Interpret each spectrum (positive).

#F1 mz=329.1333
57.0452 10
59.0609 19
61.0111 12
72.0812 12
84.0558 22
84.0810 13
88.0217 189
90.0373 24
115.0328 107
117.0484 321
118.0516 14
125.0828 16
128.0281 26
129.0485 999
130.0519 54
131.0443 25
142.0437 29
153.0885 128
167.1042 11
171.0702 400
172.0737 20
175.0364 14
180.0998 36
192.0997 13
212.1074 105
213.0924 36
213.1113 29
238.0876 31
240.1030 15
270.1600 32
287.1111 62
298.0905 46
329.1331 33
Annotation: [M+H]+ of C11H20N8S2; best candidate, uncertain: CN=C(NC#N)NCCSCSCCNC(=NC)NC#N. (p = 0.67). tR 2.9 min.
Peaks:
- 88.0217 = C3H6NS+
- 115.0328 = C4H7N2S+
- 117.0484 = C4H9N2S+
- 129.0485 = C5H9N2S+
- 171.0702 = C6H11N4S+
- 287.1111 = C10H19N6S2+
- 298.0905 = C10H16N7S2+
- 329.1331 = precursor
Possible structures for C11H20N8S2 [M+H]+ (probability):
- CN=C(NC#N)NCCSCSCCNC(=NC)NC#N, p=0.67
- something else, p=0.33

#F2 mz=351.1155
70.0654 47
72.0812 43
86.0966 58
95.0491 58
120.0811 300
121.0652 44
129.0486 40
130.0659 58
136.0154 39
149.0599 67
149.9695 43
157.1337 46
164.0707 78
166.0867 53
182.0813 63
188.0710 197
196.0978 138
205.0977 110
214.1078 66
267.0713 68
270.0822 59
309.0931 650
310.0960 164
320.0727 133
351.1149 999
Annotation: [M+Na]+ of C11H20N8S2; best candidate, uncertain: CN=C(NC#N)NCCSCSCCNC(=NC)NC#N. Another ion of the same compound would help confirm this. (p = 0.58). tR 2.9 min.
Peaks:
- 70.0654 = C4H8N+
- 72.0812 = C4H10N+
- 86.0966 = C5H12N+
- 129.0486 = C5H9N2S+
- 267.0713 = C9H16N4NaS2+
- 270.0822 = C8H17N5NaS2+
- 309.0931 = C10H18N6NaS2+
- 320.0727 = C10H15N7NaS2+
- 351.1149 = precursor

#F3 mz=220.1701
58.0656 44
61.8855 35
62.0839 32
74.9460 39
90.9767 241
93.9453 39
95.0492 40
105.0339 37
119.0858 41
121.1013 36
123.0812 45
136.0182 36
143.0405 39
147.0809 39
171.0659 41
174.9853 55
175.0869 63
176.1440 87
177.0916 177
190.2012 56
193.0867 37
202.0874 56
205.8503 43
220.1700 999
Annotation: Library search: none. Formula: undetermined. Small ions: 123.0812 C8H11O+, 121.1013 C9H13+, 119.0858 C9H11+, 95.0492 C6H7O+, 58.0656 C3H8N+. tR 2.9 min.

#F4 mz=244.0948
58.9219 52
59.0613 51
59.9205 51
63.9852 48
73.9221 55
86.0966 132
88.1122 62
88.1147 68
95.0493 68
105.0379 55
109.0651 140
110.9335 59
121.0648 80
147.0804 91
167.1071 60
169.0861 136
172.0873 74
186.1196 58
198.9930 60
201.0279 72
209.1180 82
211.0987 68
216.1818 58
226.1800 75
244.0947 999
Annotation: Likely formula C12H15NO3 ([M+Na]+, ion C12H15NNaO3+). tR 3.0 min.

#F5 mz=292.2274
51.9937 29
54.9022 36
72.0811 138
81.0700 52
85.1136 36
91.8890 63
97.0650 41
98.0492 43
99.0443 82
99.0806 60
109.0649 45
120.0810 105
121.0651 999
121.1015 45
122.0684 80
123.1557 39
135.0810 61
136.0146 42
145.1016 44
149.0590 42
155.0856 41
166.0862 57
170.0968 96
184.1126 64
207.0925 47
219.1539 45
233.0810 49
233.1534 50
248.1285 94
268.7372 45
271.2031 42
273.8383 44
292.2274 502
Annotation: Likely formula C18H29NO2 ([M+H]+, ion C18H30NO2+). (p = 0.81). tR 3.1 min.
Peaks:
- 72.0811 = C4H10N+
- 81.0700 = C6H9+
- 97.0650 = C6H9O+
- 99.0443 = C5H7O2+
- 99.0806 = C6H11O+
- 109.0649 = C7H9O+
- 120.0810 = C8H10N+
- 121.0651 = C8H9O+
- 121.1015 = C9H13+
- 135.0810 = C9H11O+
- 145.1016 = C11H13+
- 149.0590 = C9H9O2+
- 155.0856 = C12H11+
- 166.0862 = C9H12NO2+
- 233.1534 = C15H21O2+
- 292.2274 = precursor

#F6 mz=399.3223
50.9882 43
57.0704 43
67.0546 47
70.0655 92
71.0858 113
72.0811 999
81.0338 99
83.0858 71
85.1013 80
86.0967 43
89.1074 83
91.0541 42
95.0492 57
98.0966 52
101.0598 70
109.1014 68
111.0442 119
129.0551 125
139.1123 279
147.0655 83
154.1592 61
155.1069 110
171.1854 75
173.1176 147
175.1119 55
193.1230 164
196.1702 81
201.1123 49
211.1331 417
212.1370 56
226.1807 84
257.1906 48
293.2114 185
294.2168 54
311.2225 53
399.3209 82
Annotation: Likely formula C22H42N2O4 ([M+H]+, ion C22H43N2O4+). This scan alone may not settle the call. (p = 0.83). tR 3.2 min.
Peaks:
- 57.0704 = C4H9+
- 67.0546 = C5H7+
- 70.0655 = C4H8N+
- 71.0858 = C5H11+
- 72.0811 = C4H10N+
- 81.0338 = C5H5O+
- 83.0858 = C6H11+
- 85.1013 = C6H13+
- 86.0967 = C5H12N+
- 89.1074 = C4H13N2+
- 91.0541 = C7H7+
- 95.0492 = C6H7O+
- 98.0966 = C6H12N+
- 101.0598 = C5H9O2+
- 109.1014 = C8H13+
- 111.0442 = C6H7O2+
- 129.0551 = C6H9O3+
- 139.1123 = C9H15O+
- 147.0655 = C6H11O4+
- 154.1592 = C10H20N+
- 155.1069 = C9H15O2+
- 171.1854 = C10H23N2+
- 173.1176 = C9H17O3+
- 175.1119 = C12H15O+
- 193.1230 = C12H17O2+
- 196.1702 = C12H22NO+
- 201.1123 = C10H17O4+
- 211.1331 = C12H19O3+
- 226.1807 = C13H24NO2+
- 311.2225 = C18H31O4+
- 399.3209 = precursor

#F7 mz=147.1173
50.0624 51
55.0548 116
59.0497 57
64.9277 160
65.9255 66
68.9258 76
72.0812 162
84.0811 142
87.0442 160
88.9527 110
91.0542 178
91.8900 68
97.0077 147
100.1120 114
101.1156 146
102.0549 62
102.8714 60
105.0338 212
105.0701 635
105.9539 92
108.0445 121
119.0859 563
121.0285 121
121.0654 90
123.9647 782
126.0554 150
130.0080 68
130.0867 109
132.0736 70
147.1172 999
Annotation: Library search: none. Formula: undetermined. Precursor loses C2H4 to 119.0859, C3H6 to 105.0701, C4H8 to 91.0542. Small ions: 119.0859 C9H11+, 105.0701 C8H9+, 91.0542 C7H7+, 55.0548 C4H7+. Possible markers: 91.0542 (benzyl or tropylium). tR 3.2 min.

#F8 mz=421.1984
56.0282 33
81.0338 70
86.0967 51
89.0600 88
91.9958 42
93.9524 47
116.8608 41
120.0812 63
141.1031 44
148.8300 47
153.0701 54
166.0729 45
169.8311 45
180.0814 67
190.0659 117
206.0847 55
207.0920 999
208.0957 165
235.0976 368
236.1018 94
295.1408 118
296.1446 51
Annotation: Tentative composition C22H25N6O3+. (p = 0.73). tR 3.2 min.
Peaks:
- 81.0338 = C5H5O+
- 86.0967 = C5H12N+
- 120.0812 = C8H10N+
- 141.1031 = C7H13N2O+
- 153.0701 = C12H9+
- 166.0729 = C6H8N5O+
- 180.0814 = C13H10N+
- 190.0659 = C14H8N+
- 207.0920 = C14H11N2+
- 235.0976 = C14H11N4+

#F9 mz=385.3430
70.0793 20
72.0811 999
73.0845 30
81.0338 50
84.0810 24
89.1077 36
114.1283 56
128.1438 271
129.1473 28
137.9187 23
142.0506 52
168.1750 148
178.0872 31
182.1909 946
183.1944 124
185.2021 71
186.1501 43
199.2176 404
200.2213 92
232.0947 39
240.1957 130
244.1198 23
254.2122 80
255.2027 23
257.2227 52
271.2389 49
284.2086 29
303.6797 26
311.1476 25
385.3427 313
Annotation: Likely formula C22H44N2O3 ([M+H]+, ion C22H45N2O3+). This scan alone may not settle the call. (p = 0.73). tR 3.3 min.
Peaks:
- 72.0811 = C4H10N+
- 81.0338 = C5H5O+
- 114.1283 = C7H16N+
- 128.1438 = C8H18N+
- 142.0506 = C6H8NO3+
- 168.1750 = C11H22N+
- 182.1909 = C12H24N+
- 185.2021 = C11H25N2+
- 186.1501 = C10H20NO2+
- 199.2176 = C12H27N2+
- 240.1957 = C14H26NO2+
- 254.2122 = C15H28NO2+
- 257.2227 = C14H29N2O2+
- 271.2389 = C15H31N2O2+
- 385.3427 = precursor

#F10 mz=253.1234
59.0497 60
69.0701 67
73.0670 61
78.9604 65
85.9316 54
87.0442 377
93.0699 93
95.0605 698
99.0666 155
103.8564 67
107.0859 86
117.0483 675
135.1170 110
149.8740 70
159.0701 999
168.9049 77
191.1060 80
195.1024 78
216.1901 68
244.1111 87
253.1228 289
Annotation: [M+H]+ of C10H16N6S; best candidate, uncertain: CN=C(NC#N)NCCSCC1N=CN=C1C. Likely class: Azoles. (p = 0.53). tR 3.4 min.
Peaks:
- 69.0701 = C5H9+
- 95.0605 = C5H7N2+
- 117.0483 = C4H9N2S+
- 159.0701 = C5H11N4S+
- 253.1228 = precursor
Possible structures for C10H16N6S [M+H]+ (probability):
- CN=C(NC#N)NCCSCC1N=CN=C1C, p=0.53
- CN=C(NC#N)NCCSCCc1cnc[nH]1, p=0.05
- something else, p=0.42

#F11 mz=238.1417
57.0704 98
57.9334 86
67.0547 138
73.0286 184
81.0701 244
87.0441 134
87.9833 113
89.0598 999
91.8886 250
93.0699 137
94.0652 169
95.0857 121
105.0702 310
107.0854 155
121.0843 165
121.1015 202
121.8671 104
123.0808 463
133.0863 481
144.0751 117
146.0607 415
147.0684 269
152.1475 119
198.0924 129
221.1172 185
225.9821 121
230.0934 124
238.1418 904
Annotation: Likely formula C11H21NO3 ([M+Na]+, ion C11H21NNaO3+). Another ion of the same compound would help confirm this. (p = 0.85). tR 3.5 min.
Peaks:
- 57.0704 = C4H9+
- 67.0547 = C5H7+
- 73.0286 = C3H5O2+
- 81.0701 = C6H9+
- 87.0441 = C4H7O2+
- 93.0699 = C7H9+
- 94.0652 = C6H8N+
- 95.0857 = C7H11+
- 105.0702 = C8H9+
- 107.0854 = C8H11+
- 121.1015 = C9H13+
- 123.0808 = C8H11O+
- 238.1418 = precursor

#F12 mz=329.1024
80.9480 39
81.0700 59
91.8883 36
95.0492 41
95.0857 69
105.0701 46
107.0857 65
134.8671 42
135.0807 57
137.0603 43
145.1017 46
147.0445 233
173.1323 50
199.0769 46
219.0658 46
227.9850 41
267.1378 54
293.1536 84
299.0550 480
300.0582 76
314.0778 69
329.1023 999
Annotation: Tentative composition C18H17O6+. (p = 0.57). tR 3.6 min.
Peaks:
- 81.0700 = C6H9+
- 95.0492 = C6H7O+
- 95.0857 = C7H11+
- 105.0701 = C8H9+
- 107.0857 = C8H11+
- 135.0807 = C9H11O+
- 137.0603 = C8H9O2+
- 145.1017 = C11H13+
- 147.0445 = C9H7O2+
- 219.0658 = C12H11O4+
- 299.0550 = C16H11O6+
- 329.1023 = precursor

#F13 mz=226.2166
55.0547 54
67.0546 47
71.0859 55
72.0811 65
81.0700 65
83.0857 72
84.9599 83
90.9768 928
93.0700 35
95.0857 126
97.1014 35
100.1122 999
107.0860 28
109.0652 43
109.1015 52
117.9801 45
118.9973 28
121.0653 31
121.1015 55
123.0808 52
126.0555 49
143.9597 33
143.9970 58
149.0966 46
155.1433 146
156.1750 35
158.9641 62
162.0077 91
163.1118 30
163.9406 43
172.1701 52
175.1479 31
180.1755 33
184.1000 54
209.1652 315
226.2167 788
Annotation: Tentative composition C14H28NO+. This spectrum alone may not be enough to confirm it. (p = 0.72). tR 3.6 min.
Peaks:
- 55.0547 = C4H7+
- 67.0546 = C5H7+
- 71.0859 = C5H11+
- 72.0811 = C4H10N+
- 81.0700 = C6H9+
- 83.0857 = C6H11+
- 95.0857 = C7H11+
- 100.1122 = C6H14N+
- 109.0652 = C7H9O+
- 109.1015 = C8H13+
- 121.1015 = C9H13+
- 123.0808 = C8H11O+
- 155.1433 = C10H19O+
- 172.1701 = C10H22NO+
- 226.2167 = precursor

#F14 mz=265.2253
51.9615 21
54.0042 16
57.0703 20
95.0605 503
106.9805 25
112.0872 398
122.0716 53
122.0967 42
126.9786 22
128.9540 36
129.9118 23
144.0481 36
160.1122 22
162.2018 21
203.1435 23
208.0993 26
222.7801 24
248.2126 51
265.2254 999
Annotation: Composition C14H30N2NaO+; not identified further. Another ion of the same compound would help confirm this. tR 3.6 min.

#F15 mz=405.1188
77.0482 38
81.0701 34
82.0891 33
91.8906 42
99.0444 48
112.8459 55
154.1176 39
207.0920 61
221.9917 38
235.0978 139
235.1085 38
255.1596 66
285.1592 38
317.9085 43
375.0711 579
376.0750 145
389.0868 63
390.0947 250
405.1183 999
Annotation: Tentative composition C20H21O9+. (p = 0.76). tR 3.7 min.
Peaks:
- 81.0701 = C6H9+
- 99.0444 = C5H7O2+
- 235.0978 = C13H15O4+
- 375.0711 = C18H15O9+
- 389.0868 = C19H17O9+
- 390.0947 = C19H18O9+•
- 405.1183 = precursor
Possible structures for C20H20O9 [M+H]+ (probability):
- COc1cc(-c2oc3c(OC)c(OC)c(O)c(OC)c3c(=O)c2OC)ccc1O, p=0.08
- 5,4'-Dihydroxy-3,6,7,8,3'-pentamethoxyflavone, COc1cc(-c2oc3c(OC)c(OC)c(OC)c(O)c3c(=O)c2OC)ccc1O, p=0.06
- COc1cc(-c2oc3c(OC)c(OC)c(OC)c(OC)c3c(=O)c2O)ccc1O, p=0.06
- COc1ccc(-c2oc3c(OC)c(OC)c(O)c(O)c3c(=O)c2OC)cc1OC, p=0.04
- COc1cccc(-c2oc3c(OC)c(OC)c(OC)c(O)c3c(=O)c2O)c1OC, p=0.04
- something else, p=0.72

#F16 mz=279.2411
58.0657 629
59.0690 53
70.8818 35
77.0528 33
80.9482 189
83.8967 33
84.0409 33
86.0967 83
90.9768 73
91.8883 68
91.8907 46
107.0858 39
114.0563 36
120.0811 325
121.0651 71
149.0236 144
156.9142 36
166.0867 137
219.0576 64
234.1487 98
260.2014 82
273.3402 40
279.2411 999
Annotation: Composition C15H32N2NaO+; not identified further. Another ion of the same compound would help confirm this. tR 3.7 min.

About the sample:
Organism or sample type: Homo sapiens
MS platform: Q Exactive
Preparation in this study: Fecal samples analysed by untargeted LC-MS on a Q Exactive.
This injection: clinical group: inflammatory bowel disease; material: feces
Project: IBD Stool Samples Metabolomics
